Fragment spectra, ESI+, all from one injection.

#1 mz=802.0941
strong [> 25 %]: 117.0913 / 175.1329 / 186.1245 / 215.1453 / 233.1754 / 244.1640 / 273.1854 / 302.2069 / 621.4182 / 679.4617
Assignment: Fragments with one fitting formula: 117.0913 C6H13O2+. No formula scored well. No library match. RT = 526 s

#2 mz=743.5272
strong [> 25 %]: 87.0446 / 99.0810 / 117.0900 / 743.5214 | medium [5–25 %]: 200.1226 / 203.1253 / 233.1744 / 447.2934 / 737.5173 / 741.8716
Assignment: Fragments with one fitting formula: 99.0810 C6H11O+, 87.0446 C4H7O2+. No formula scored well. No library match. RT = 526 s

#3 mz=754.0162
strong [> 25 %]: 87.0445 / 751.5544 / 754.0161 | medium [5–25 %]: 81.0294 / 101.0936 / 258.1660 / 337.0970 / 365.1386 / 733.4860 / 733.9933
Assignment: Fragments with one fitting formula: 87.0445 C4H7O2+. No formula scored well. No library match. RT = 527 s

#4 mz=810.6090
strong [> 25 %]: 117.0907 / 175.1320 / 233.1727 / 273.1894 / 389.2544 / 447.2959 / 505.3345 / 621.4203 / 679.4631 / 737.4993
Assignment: No formula scored well. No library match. RT = 527 s

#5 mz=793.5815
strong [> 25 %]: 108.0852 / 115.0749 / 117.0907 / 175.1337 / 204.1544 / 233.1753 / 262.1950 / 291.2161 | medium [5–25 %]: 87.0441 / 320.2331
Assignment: Fragments with one fitting formula: 87.0441 C4H7O2+. No formula scored well. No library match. RT = 527 s

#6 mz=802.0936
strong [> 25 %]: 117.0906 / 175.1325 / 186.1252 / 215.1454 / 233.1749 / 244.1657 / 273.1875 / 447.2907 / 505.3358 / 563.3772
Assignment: No formula scored well. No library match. RT = 527 s

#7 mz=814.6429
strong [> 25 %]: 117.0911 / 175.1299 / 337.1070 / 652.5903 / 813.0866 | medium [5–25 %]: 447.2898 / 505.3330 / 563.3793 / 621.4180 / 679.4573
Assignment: Best ion formula, uncertain: C46H88NO10+. RT = 530 s

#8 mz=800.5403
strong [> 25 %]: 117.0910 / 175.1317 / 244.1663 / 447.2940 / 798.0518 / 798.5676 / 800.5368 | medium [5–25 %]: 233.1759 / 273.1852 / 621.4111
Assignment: Fragments with one fitting formula: 117.0910 C6H13O2+. No formula scored well. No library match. RT = 530 s

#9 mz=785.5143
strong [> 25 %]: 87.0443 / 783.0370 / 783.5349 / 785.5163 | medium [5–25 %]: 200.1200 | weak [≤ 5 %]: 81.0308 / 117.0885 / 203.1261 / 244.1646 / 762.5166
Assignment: Fragments with one fitting formula: 87.0443 C4H7O2+. No formula scored well. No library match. RT = 532 s

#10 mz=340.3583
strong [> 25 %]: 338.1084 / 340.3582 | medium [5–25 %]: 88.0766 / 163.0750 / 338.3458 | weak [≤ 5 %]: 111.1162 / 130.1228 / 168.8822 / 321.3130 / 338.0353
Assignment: Fragments with one fitting formula: 130.1228 C7H16NO+, 111.1162 C8H15+. No formula scored well. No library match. RT = 532 s

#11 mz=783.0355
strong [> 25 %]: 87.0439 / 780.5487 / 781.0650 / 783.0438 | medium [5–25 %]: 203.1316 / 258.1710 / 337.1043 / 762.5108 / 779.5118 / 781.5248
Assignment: Fragments with one fitting formula: 87.0439 C4H7O2+. No formula scored well. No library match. RT = 532 s

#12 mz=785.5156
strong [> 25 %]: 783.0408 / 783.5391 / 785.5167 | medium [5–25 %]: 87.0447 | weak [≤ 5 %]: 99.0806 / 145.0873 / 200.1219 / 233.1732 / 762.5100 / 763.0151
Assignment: Fragments with one fitting formula: 99.0806 C6H11O+, 87.0447 C4H7O2+. No formula scored well. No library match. RT = 533 s

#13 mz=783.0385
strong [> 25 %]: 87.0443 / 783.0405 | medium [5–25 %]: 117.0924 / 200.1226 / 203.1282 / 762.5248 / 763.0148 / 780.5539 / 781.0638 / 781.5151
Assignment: Fragments with one fitting formula: 87.0443 C4H7O2+. No formula scored well. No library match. RT = 533 s

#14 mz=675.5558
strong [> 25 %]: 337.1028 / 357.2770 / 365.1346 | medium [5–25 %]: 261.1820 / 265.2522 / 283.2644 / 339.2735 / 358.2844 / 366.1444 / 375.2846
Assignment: Best ion formula, uncertain: C42H75O6+. Estimated probability 0.68. RT = 535 s.
Peaks:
358.2844 = C24H38O2+•
357.2770 = C24H37O2+
283.2644 = C18H35O2+
265.2522 = C18H33O+
Possible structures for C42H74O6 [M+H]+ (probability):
CCCCCCC(O)CCCCCCCCCCC(=O)OC1CCC2(C)C(CCC3C2CC(O)C2(C)C(C(C)CCC(=O)O)CCC32)C1 (in silico): 7%
CCCCCCC(O)CCCCCCCCCCC(=O)OC1CCC2(C)C(C1)CC(O)C1C2CCC2(C)C(C(C)CCC(=O)O)CCC12 (in silico): 4%
something else: 89%

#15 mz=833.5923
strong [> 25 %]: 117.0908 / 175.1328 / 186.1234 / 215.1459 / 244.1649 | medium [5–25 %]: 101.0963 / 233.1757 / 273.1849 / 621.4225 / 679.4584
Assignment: Best ion formula, uncertain: C52H81O8+. Estimated probability 0.51. RT = 535 s.
Peaks:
679.4584 = C42H63O7+
273.1849 = C18H25O2+
233.1757 = C12H25O4+
175.1328 = C9H19O3+
117.0908 = C6H13O2+
101.0963 = C6H13O+

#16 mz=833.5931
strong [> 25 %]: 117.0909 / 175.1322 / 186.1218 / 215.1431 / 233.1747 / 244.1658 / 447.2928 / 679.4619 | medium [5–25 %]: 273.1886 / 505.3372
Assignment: No formula scored well. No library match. RT = 536 s

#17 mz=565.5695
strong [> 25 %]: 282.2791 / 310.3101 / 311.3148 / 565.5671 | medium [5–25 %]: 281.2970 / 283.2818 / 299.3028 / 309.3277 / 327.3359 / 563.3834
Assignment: Tentatively N-[2-(hexadecanoylamino)ethyl]octadecanamide, CCCCCCCCCCCCCCCCCC(=O)NCCNC(=O)CCCCCCCCCCCCCCC or a related isomer (C36H72N2O2, [M+H]+). A better scan would help confirm this. Estimated probability 0.69. RT = 536 s.
Peaks:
565.5671 = C36H73N2O2+ precursor
327.3359 = C20H43N2O+
310.3101 = C20H40NO+
309.3277 = C20H41N2+
282.2791 = C18H36NO+
Possible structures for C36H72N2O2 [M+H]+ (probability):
N-[2-(hexadecanoylamino)ethyl]octadecanamide, CCCCCCCCCCCCCCCCCC(=O)NCCNC(=O)CCCCCCCCCCCCCCC: 69%
something else: 31%

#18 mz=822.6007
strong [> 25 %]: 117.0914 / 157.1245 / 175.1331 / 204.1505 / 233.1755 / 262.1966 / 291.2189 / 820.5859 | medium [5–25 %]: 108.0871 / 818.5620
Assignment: Fragments with one fitting formula: 117.0914 C6H13O2+. No formula scored well. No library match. RT = 536 s

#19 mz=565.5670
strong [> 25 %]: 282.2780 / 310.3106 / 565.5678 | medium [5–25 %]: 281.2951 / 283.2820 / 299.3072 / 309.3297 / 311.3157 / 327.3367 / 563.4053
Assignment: Likely N-[2-(hexadecanoylamino)ethyl]octadecanamide, CCCCCCCCCCCCCCCCCC(=O)NCCNC(=O)CCCCCCCCCCCCCCC or a close isomer (C36H72N2O2, [M+H]+). Likely class: Fatty Acyls. A better scan would help confirm this. Estimated probability 0.71. RT = 536 s.
Peaks:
565.5678 = C36H73N2O2+ precursor
327.3367 = C20H43N2O+
310.3106 = C20H40NO+
282.2780 = C18H36NO+
281.2951 = C18H37N2+
Possible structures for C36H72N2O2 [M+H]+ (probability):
N-[2-(hexadecanoylamino)ethyl]octadecanamide, CCCCCCCCCCCCCCCCCC(=O)NCCNC(=O)CCCCCCCCCCCCCCC: 71%
something else: 29%

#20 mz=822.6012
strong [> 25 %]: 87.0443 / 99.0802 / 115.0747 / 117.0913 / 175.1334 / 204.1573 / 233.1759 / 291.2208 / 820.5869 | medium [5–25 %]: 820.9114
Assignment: Fragments with one fitting formula: 117.0913 C6H13O2+, 87.0443 C4H7O2+. No formula scored well. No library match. RT = 537 s

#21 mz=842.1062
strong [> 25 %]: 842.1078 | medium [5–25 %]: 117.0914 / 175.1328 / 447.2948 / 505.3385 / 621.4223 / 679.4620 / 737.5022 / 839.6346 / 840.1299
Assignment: Fragments with one fitting formula: 117.0914 C6H13O2+. No formula scored well. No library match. RT = 537 s

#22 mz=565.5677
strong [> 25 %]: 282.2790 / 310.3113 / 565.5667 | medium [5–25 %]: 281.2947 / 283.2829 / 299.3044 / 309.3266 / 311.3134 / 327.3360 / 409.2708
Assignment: Likely N-[2-(hexadecanoylamino)ethyl]octadecanamide, CCCCCCCCCCCCCCCCCC(=O)NCCNC(=O)CCCCCCCCCCCCCCC or a close isomer (C36H72N2O2, [M+H]+). Estimated probability 0.72. RT = 537 s.
Peaks:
565.5667 = C36H73N2O2+ precursor
327.3360 = C20H43N2O+
310.3113 = C20H40NO+
309.3266 = C20H41N2+
299.3044 = C18H39N2O+
282.2790 = C18H36NO+
281.2947 = C18H37N2+
Possible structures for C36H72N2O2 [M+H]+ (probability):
N-[2-(hexadecanoylamino)ethyl]octadecanamide, CCCCCCCCCCCCCCCCCC(=O)NCCNC(=O)CCCCCCCCCCCCCCC: 72%
something else: 28%

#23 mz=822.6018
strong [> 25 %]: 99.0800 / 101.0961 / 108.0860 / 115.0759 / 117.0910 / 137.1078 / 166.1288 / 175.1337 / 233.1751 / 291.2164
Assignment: Fragments with one fitting formula: 137.1078 C8H13N2+, 117.0910 C6H13O2+, 115.0759 C6H11O2+, 101.0961 C6H13O+. No formula scored well. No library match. RT = 538 s

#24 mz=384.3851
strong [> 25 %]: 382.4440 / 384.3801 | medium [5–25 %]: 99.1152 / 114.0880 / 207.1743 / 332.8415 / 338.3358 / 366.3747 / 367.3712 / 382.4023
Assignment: Losses from the precursor: H2O to 366.3747. No formula scored well. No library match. RT = 538 s

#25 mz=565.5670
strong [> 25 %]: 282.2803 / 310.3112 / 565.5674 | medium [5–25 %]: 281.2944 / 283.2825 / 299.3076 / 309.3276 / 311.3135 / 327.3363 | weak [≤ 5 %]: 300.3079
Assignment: Likely N-[2-(hexadecanoylamino)ethyl]octadecanamide, CCCCCCCCCCCCCCCCCC(=O)NCCNC(=O)CCCCCCCCCCCCCCC or a close isomer (C36H72N2O2, [M+H]+). Likely class: Fatty Acyls. Estimated probability 0.73. RT = 539 s.
Peaks:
565.5674 = C36H73N2O2+ precursor
327.3363 = C20H43N2O+
310.3112 = C20H40NO+
309.3276 = C20H41N2+
282.2803 = C18H36NO+
281.2944 = C18H37N2+
Possible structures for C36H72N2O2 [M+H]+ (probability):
N-[2-(hexadecanoylamino)ethyl]octadecanamide, CCCCCCCCCCCCCCCCCC(=O)NCCNC(=O)CCCCCCCCCCCCCCC: 73%
something else: 27%

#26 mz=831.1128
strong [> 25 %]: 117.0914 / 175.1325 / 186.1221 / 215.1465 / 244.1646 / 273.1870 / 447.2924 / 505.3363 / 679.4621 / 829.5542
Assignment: Fragments with one fitting formula: 117.0914 C6H13O2+. No formula scored well. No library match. RT = 540 s

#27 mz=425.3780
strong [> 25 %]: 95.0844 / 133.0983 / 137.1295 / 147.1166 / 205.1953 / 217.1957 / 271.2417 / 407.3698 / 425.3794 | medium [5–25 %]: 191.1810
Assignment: Ion formula C30H49O+; adduct and structure open. RT = 541 s

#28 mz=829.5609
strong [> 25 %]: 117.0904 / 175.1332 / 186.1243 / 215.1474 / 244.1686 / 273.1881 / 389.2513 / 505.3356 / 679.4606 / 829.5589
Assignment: No formula scored well. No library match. RT = 541 s

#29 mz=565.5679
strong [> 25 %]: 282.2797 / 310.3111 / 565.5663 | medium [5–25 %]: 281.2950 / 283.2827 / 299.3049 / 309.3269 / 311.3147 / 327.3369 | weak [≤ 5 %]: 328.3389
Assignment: Likely N-[2-(hexadecanoylamino)ethyl]octadecanamide, CCCCCCCCCCCCCCCCCC(=O)NCCNC(=O)CCCCCCCCCCCCCCC or a close isomer (C36H72N2O2, [M+H]+). Likely class: Fatty Acyls. Estimated probability 0.73. RT = 541 s.
Peaks:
565.5663 = C36H73N2O2+ precursor
327.3369 = C20H43N2O+
310.3111 = C20H40NO+
309.3269 = C20H41N2+
299.3049 = C18H39N2O+
282.2797 = C18H36NO+
281.2950 = C18H37N2+
Possible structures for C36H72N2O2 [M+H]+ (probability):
N-[2-(hexadecanoylamino)ethyl]octadecanamide, CCCCCCCCCCCCCCCCCC(=O)NCCNC(=O)CCCCCCCCCCCCCCC: 73%
something else: 27%

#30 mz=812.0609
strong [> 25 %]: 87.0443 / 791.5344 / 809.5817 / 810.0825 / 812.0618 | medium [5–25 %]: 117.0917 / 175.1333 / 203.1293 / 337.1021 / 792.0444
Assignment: Fragments with one fitting formula: 117.0917 C6H13O2+, 87.0443 C4H7O2+. No formula scored well. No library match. RT = 542 s

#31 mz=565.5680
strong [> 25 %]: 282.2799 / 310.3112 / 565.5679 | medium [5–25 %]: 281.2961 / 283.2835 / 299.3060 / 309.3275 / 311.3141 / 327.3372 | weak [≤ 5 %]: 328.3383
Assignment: Likely N-[2-(hexadecanoylamino)ethyl]octadecanamide, CCCCCCCCCCCCCCCCCC(=O)NCCNC(=O)CCCCCCCCCCCCCCC or a close isomer (C36H72N2O2, [M+H]+). Likely class: Fatty Acyls. Estimated probability 0.73. RT = 542 s.
Peaks:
565.5679 = C36H73N2O2+ precursor
327.3372 = C20H43N2O+
310.3112 = C20H40NO+
309.3275 = C20H41N2+
299.3060 = C18H39N2O+
282.2799 = C18H36NO+
281.2961 = C18H37N2+
Possible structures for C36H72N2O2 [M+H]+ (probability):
N-[2-(hexadecanoylamino)ethyl]octadecanamide, CCCCCCCCCCCCCCCCCC(=O)NCCNC(=O)CCCCCCCCCCCCCCC: 73%
something else: 27%

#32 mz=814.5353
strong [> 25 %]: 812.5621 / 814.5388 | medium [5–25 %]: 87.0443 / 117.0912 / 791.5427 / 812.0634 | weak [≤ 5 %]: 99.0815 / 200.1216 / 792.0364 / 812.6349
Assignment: Fragments with one fitting formula: 117.0912 C6H13O2+, 87.0443 C4H7O2+. No formula scored well. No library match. RT = 543 s

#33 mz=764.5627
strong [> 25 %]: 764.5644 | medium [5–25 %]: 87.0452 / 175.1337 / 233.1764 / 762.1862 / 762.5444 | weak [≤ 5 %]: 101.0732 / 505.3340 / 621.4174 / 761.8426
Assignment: Ion formula C42H79NNaO9+; adduct and structure open. Another ion of the same compound would help confirm this. RT = 543 s

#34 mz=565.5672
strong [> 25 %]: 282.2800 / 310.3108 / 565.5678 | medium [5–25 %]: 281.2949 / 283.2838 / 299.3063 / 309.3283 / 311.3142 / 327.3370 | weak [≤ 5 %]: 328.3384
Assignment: Likely N-[2-(hexadecanoylamino)ethyl]octadecanamide, CCCCCCCCCCCCCCCCCC(=O)NCCNC(=O)CCCCCCCCCCCCCCC or a close isomer (C36H72N2O2, [M+H]+). Likely class: Fatty Acyls. Estimated probability 0.73. RT = 543 s.
Peaks:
565.5678 = C36H73N2O2+ precursor
327.3370 = C20H43N2O+
310.3108 = C20H40NO+
299.3063 = C18H39N2O+
282.2800 = C18H36NO+
281.2949 = C18H37N2+
Possible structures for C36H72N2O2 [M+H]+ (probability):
N-[2-(hexadecanoylamino)ethyl]octadecanamide, CCCCCCCCCCCCCCCCCC(=O)NCCNC(=O)CCCCCCCCCCCCCCC: 73%
something else: 27%

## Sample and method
Source: Homo sapiens
Instrument: maXis
Material: feces
Title: Danone fermentation study
Tags: fecal, fermentation, fermented foods
